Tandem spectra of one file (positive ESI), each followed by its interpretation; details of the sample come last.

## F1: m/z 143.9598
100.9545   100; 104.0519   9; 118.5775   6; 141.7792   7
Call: Likely inorganic or metal-containing ion. This scan alone may not settle the call. (p = 0.78). RT = 2198 s

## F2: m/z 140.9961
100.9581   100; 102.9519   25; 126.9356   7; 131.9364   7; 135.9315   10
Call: Likely inorganic or metal-containing ion. (p = 0.65). RT = 2224 s

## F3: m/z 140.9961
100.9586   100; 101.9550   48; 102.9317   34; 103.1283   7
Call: Likely inorganic or metal-containing ion. (p = 0.65). RT = 2150 s

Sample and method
Mass spectrometer: 6530 QTOF/MS
Run details: run type: blank
Study: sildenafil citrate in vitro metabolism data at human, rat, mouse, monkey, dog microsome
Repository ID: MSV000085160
